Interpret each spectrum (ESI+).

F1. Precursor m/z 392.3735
89.060 100
133.086 32
151.097 26 C6H15O4+
149.024 25
97.065 15 C6H9O+
99.044 11 C5H7O2+
195.123 10
113.060 8 C6H9O2+
123.081 8
107.967 7
90.063 6
111.081 5 C7H11O+
107.070 5 C4H11O3+
95.085 4 C7H11+
101.060 4 C5H9O2+
71.086 4 C5H11+
57.070 4 C4H9+
109.065 4 C7H9O+
What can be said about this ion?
[M+NH4]+ of C22H46O4; a weak lead is 2-[2-(2-hexadecoxyethoxy)ethoxy]ethanol, CCCCCCCCCCCCCCCCOCCOCCOCCO or something close to it. This scan alone may not settle the call. Retention time: 7.1 min.
Possible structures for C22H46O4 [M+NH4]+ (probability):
  2-[2-(2-hexadecoxyethoxy)ethoxy]ethanol, CCCCCCCCCCCCCCCCOCCOCCOCCO: 0.59
  none of these: 0.41

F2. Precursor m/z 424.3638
89.060 100
133.086 70
239.149 18 C10H23O6+
134.090 7
90.063 6
177.113 6
151.097 6 C6H15O4+
195.123 4
240.152 3
Best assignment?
[M+NH4]+ of C22H46O6; probably Laureth-5, CCCCCCCCCCCCOCCOCCOCCOCCOCCO or a near isomer. Class: Organooxygen compounds. Retention time: 6.4 min.
Possible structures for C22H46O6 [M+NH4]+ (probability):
  Laureth-5, CCCCCCCCCCCCOCCOCCOCCOCCOCCO: 0.49
  CCCCCCCCCCC(C)OCCOCCOCCOCCOCCO: 0.17
  CCCCCCCCCC(CC)OCCOCCOCCOCCOCCO: 0.09
  CCCCCCCC(CCCC)OCCOCCOCCOCCOCCO: 0.04
  none of these: 0.21

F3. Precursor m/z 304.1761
107.071 100 C4H11O3+
89.060 95 C4H9O2+
113.060 20 C6H9O2+
97.065 19 C6H9O+
107.967 10
115.076 10 C6H11O2+
99.044 9 C5H7O2+
101.060 8 C5H9O2+
123.081 8
90.977 7
81.070 6 C6H9+
57.070 5 C4H9+
197.117 5 C11H17O3+
69.070 5 C5H9+
219.849 5
168.803 5
Best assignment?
Ion formula probably C14H26NO6+. This spectrum alone may not be enough to confirm it. Retention time: 6.8 min.

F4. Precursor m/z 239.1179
239.118 100 C15H15N2O+ precursor
146.060 35 C9H8NO+ loss of C6H7N
147.069 26 C9H9NO+•
123.081 18
198.092 10 C13H12NO+ loss of C2H3N
211.123 9 C14H15N2+ loss of CO
89.060 9
160.076 8 C10H10NO+ loss of C5H5N
224.095 5 C14H12N2O+•
100.112 5
90.977 4
118.065 3 C8H8N+
109.066 3 C7H9O+
133.086 3
121.102 3
128.975 3
167.155 3
200.794 2
Identity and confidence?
Ion formula probably C15H15N2O+. This spectrum alone may not be enough to confirm it. Retention time: 7.6 min.

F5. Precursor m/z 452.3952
89.060 100
133.086 71
239.149 16 C10H23O6+
177.113 7
134.090 6
90.063 6
151.097 6 C6H15O4+
195.123 4
Identity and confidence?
[M+NH4]+ of C24H50O6; probably CCCCCCCCCCCCCCOCCOCCOCCOCCOCCO or a near isomer. Class: Organooxygen compounds. Retention time: 7.1 min.
Possible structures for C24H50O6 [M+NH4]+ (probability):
  CCCCCCCCCCCCCCOCCOCCOCCOCCOCCO: 0.74
  none of these: 0.26

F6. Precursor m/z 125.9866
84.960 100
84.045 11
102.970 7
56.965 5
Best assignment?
Reads as calcium adduct ion (CaC3H4NO2+). Retention time: 6.4 min.

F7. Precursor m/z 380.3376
89.060 100
133.086 59
195.123 50 C8H19O5+
151.097 9 C6H15O4+
177.113 8
107.071 7 C4H11O3+
97.065 3
Identity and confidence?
[M+NH4]+ of C20H42O5; a weak lead is 3,6,9,12-Tetraoxatetracosan-1-ol, CCCCCCCCCCCCOCCOCCOCCOCCO or something close to it. Class: Organooxygen compounds. Retention time: 6.4 min.
Possible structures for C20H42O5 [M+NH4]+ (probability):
  3,6,9,12-Tetraoxatetracosan-1-ol, CCCCCCCCCCCCOCCOCCOCCOCCO: 0.69
  2-[2-[2-(2-dodecan-2-yloxyethoxy)ethoxy]ethoxy]ethanol, CCCCCCCCCCC(C)OCCOCCOCCOCCO: 0.09
  2-[2-[2-(2-dodecan-3-yloxyethoxy)ethoxy]ethoxy]ethanol, CCCCCCCCCC(CC)OCCOCCOCCOCCO: 0.06
  none of these: 0.16

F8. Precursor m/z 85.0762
85.076 100 C4H9N2+ precursor
68.050 27 C4H6N+ loss of NH3
62.929 6
Which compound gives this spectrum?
Ion C4H9N2+, likely [M+H]+ of C4H8N2; structure open. This scan alone may not settle the call. Retention time: 7.8 min.

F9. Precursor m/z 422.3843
89.060 100
133.086 55
195.124 33 C8H19O5+
177.113 11
123.081 11
97.065 9 C6H9O+
151.097 8 C6H15O4+
169.086 7
99.044 7 C5H7O2+
107.071 7 C4H11O3+
107.967 6
334.767 5
208.222 5
296.820 5
95.085 5 C7H11+
94.121 4
184.889 4
73.065 4 C4H9O+
Best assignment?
Ion C23H52NO5+, likely [M+NH4]+ of C23H48O5; structure open. Retention time: 6.8 min.
Possible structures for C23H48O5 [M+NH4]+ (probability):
  2-[2-[2-(2-pentadecoxyethoxy)ethoxy]ethoxy]ethanol, CCCCCCCCCCCCCCCOCCOCCOCCOCCO: 0.48
  none of these: 0.52

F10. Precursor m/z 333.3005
89.060 100
151.097 25 C6H15O4+
150.063 11
97.065 9 C6H9O+
133.086 9
149.060 7
107.967 6
107.071 6 C4H11O3+
101.060 5 C5H9O2+
113.060 4 C6H9O2+
115.076 3
111.081 3
Annotation?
[M+H]+ of C19H40O4; a weak lead is 2-[2-(2-tridecoxyethoxy)ethoxy]ethanol, CCCCCCCCCCCCCOCCOCCOCCO or something close to it. Class: Organooxygen compounds. Retention time: 6.8 min.
Possible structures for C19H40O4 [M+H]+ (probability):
  2-[2-(2-tridecoxyethoxy)ethoxy]ethanol, CCCCCCCCCCCCCOCCOCCOCCO: 0.67
  2-[2-[2-(11-methyldodecoxy)ethoxy]ethoxy]ethanol, CC(C)CCCCCCCCCCOCCOCCOCCO: 0.03
  none of these: 0.30

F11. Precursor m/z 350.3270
89.060 100
151.097 81 C6H15O4+
133.087 18
57.070 4
107.071 4
What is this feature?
[M+NH4]+ of C19H40O4; a weak lead is 2-[2-(2-tridecoxyethoxy)ethoxy]ethanol, CCCCCCCCCCCCCOCCOCCOCCO or something close to it. Class: Organooxygen compounds. Retention time: 6.8 min.
Possible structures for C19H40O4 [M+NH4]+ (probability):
  2-[2-(2-tridecoxyethoxy)ethoxy]ethanol, CCCCCCCCCCCCCOCCOCCOCCO: 0.56
  2-[2-[2-(11-methyldodecoxy)ethoxy]ethoxy]ethanol, CC(C)CCCCCCCCCCOCCOCCOCCO: 0.07
  none of these: 0.37

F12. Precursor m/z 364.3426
89.060 100
151.097 75 C6H15O4+
133.087 16
152.100 7
90.063 5
107.071 5 C4H11O3+
Best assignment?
[M+NH4]+ of C20H42O4; a weak lead is 2-[2-(2-tetradecoxyethoxy)ethoxy]ethanol, CCCCCCCCCCCCCCOCCOCCOCCO or something close to it. Class: Organooxygen compounds. Retention time: 7.1 min.
Possible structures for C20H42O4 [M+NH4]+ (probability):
  2-[2-(2-tetradecoxyethoxy)ethoxy]ethanol, CCCCCCCCCCCCCCOCCOCCOCCO: 0.59
  none of these: 0.41

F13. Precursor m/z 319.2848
89.060 100
151.097 31 C6H15O4+
97.065 23 C6H9O+
107.967 13
123.081 10
133.087 9
115.076 8 C6H11O2+
99.044 7 C5H7O2+
113.060 6 C6H9O2+
95.086 5 C7H11+
59.050 5 C3H7O+
101.060 4
99.080 4
208.172 4
213.898 3
137.096 3
Identity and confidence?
[M+H]+ of C18H38O4; a weak lead is Triethylene Glycol Monododecyl Ether, CCCCCCCCCCCCOCCOCCOCCO or something close to it. Class: Organooxygen compounds. Retention time: 6.4 min.
Possible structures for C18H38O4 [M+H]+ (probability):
  Triethylene Glycol Monododecyl Ether, CCCCCCCCCCCCOCCOCCOCCO: 0.51
  none of these: 0.49

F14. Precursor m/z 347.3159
89.060 100
151.097 35 C6H15O4+
133.086 13
169.086 11
109.065 6 C7H9O+
113.060 5 C6H9O2+
99.044 5 C5H7O2+
97.065 5 C6H9O+
107.071 5 C4H11O3+
123.081 5
95.086 4 C7H11+
74.097 4
171.069 3
107.968 3
304.118 3
Which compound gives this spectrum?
[M+H]+ of C20H42O4; a weak lead is 2-[2-(2-tetradecoxyethoxy)ethoxy]ethanol, CCCCCCCCCCCCCCOCCOCCOCCO or something close to it. Class: Organooxygen compounds. Retention time: 7.1 min.
Possible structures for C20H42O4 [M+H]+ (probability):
  2-[2-(2-tetradecoxyethoxy)ethoxy]ethanol, CCCCCCCCCCCCCCOCCOCCOCCO: 0.55
  none of these: 0.45

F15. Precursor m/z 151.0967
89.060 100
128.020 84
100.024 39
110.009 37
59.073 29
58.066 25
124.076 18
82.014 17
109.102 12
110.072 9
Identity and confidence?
[M+H]+ of C6H14O4, probably Triethylene glycol, OCCOCCOCCO. Much of the strong signal is not assigned to this ion. Retention time: 7.1 min.

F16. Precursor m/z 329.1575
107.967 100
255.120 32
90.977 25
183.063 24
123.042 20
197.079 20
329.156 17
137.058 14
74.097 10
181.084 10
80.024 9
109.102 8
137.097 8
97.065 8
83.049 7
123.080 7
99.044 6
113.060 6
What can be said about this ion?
Fragments with one fitting formula: 137.097 C9H13O+, 113.060 C6H9O2+, 109.102 C8H13+, 99.044 C5H7O2+, 97.065 C6H9O+, 74.097 C4H12N+. Retention time: 7.8 min.

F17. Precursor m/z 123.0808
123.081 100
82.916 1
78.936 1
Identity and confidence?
Ion formula probably C8H11O+. This scan alone may not settle the call. Retention time: 7.3 min.

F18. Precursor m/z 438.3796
89.060 100
133.086 64
134.090 24
90.063 21
239.149 11 C10H23O6+
240.153 9
177.113 6
151.097 5 C6H15O4+
178.116 4
195.123 4
135.091 3
What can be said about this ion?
Ion C23H52NO6+, likely [M+NH4]+ of C23H48O6; structure open. Class: Organooxygen compounds. Retention time: 6.8 min.
Possible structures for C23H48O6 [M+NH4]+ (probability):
  2-[2-[2-[2-(2-tridecoxyethoxy)ethoxy]ethoxy]ethoxy]ethanol, CCCCCCCCCCCCCOCCOCCOCCOCCOCCO: 0.13
  CCCCCCCCCCCC(C)OCCOCCOCCOCCOCCO (in silico): 0.08
  CCCCCCCC(CCCCC)OCCOCCOCCOCCOCCO: 0.03
  none of these: 0.76

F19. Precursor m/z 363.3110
89.060 100
107.967 64
133.086 40
195.124 19 C8H19O5+
151.097 13 C6H15O4+
97.065 8 C6H9O+
107.071 7 C4H11O3+
101.060 6 C5H9O2+
99.044 6 C5H7O2+
113.060 6 C6H9O2+
177.113 5
Annotation?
[M+H]+ of C20H42O5; a weak lead is 3,6,9,12-Tetraoxatetracosan-1-ol, CCCCCCCCCCCCOCCOCCOCCOCCO or something close to it. Class: Organooxygen compounds. Retention time: 6.4 min.
Possible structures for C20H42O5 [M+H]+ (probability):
  3,6,9,12-Tetraoxatetracosan-1-ol, CCCCCCCCCCCCOCCOCCOCCOCCO: 0.60
  none of these: 0.40

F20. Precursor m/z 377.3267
89.060 100
133.086 45
195.123 21 C8H19O5+
151.097 10 C6H15O4+
97.065 6 C6H9O+
107.070 5 C4H11O3+
99.044 5 C5H7O2+
177.112 4
95.086 4
123.081 3
What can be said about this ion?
[M+H]+ of C21H44O5; a weak lead is 2-[2-[2-(2-tridecoxyethoxy)ethoxy]ethoxy]ethanol, CCCCCCCCCCCCCOCCOCCOCCOCCO or something close to it. Class: Organooxygen compounds. Retention time: 6.8 min.
Possible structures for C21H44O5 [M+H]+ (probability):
  2-[2-[2-(2-tridecoxyethoxy)ethoxy]ethoxy]ethanol, CCCCCCCCCCCCCOCCOCCOCCOCCO: 0.59
  none of these: 0.41

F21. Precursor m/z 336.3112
89.060 100
151.097 75 C6H15O4+
133.086 17
123.081 7
101.060 7 C5H9O2+
115.076 6 C6H11O2+
97.065 6 C6H9O+
107.070 6 C4H11O3+
107.967 5
Best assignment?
[M+NH4]+ of C18H38O4; probably Triethylene Glycol Monododecyl Ether, CCCCCCCCCCCCOCCOCCOCCO or a near isomer. Class: Organooxygen compounds. Retention time: 6.4 min.
Possible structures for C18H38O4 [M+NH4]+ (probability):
  Triethylene Glycol Monododecyl Ether, CCCCCCCCCCCCOCCOCCOCCO: 0.76
  2-[2-(2-dodecan-2-yloxyethoxy)ethoxy]ethanol, CCCCCCCCCCC(C)OCCOCCOCCO: 0.05
  2-[2-(2-dodecan-3-yloxyethoxy)ethoxy]ethanol, CCCCCCCCCC(CC)OCCOCCOCCO: 0.04
  none of these: 0.15

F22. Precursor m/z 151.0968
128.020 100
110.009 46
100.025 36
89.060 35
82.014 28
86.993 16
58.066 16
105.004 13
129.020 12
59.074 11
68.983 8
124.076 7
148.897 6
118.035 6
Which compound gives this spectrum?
Ion formula C6H15O4+; adduct and structure open. Possibly formed in the source. Much of the strong signal is not assigned to this ion. Retention time: 6.4 min.

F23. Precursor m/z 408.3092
81.019 100 CH5O4+
89.060 100
250.178 53 C13H25NNaO2+
133.087 53
195.122 38
94.027 35 C3H5NNaO+
97.065 34 C6H9O+
178.121 17 C9H17NNaO+
164.105 17 C8H15NNaO+
99.044 15 C5H7O2+
206.152 15 C11H21NNaO+
150.090 15 C7H13NNaO+
136.074 13 C6H11NNaO+
123.081 12
107.967 12
113.060 11 C6H9O2+
151.097 10 C6H15O4+
266.173 9 C13H25NNaO3+
What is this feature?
Ion formula probably C22H43NNaO4+. Retention time: 7.4 min.

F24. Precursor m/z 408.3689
89.060 100
133.086 56
195.123 49 C8H19O5+
107.070 11 C4H11O3+
151.097 8 C6H15O4+
97.065 7 C6H9O+
177.112 7
99.044 6 C5H7O2+
107.967 5
111.081 5 C7H11O+
57.070 4 C4H9+
113.059 4 C6H9O2+
85.101 3
Best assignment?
[M+NH4]+ of C22H46O5; a weak lead is 2-[2-[2-(2-tetradecoxyethoxy)ethoxy]ethoxy]ethanol, CCCCCCCCCCCCCCOCCOCCOCCOCCO or something close to it. Class: Organooxygen compounds. Retention time: 7.2 min.
Possible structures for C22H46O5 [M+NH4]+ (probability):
  2-[2-[2-(2-tetradecoxyethoxy)ethoxy]ethoxy]ethanol, CCCCCCCCCCCCCCOCCOCCOCCOCCO: 0.63
  none of these: 0.37

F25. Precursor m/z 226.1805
90.977 100
95.086 67 C7H11+
81.070 65 C6H9+
173.133 61 C13H17+ loss of 2 H2O + NH3
107.086 40 C8H11+
93.070 34 C7H9+
131.086 28 C10H11+ loss of C3H13NO2
163.148 25 C12H19+ loss of CH5NO2
121.102 25 C9H13+
149.133 22 C11H17+ loss of C2H7NO2
67.055 22 C5H7+
226.180 19 C13H24NO2+ precursor
161.970 15
191.144 14 C13H19O+ loss of H2O + NH3
97.065 14 C6H9O+
180.175 13 C12H22N+ loss of CH2O2
109.102 13 C8H13+
83.086 12 C6H11+
Which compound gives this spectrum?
Ion formula C13H24NO2+; adduct and structure open. Retention time: 7.4 min.

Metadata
Organism or sample type: Homo sapiens
Acquired on: Q Exactive
Study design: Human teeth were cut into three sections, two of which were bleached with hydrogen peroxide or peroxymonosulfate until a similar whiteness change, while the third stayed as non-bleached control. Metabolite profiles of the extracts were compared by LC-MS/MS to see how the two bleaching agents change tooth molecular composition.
Material: tooth crown (enamel and dentin)
Treatment: peroxymonosulfate bleaching
Method: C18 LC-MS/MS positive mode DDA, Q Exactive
Project: phase 3 300 human teeth samples
Keywords: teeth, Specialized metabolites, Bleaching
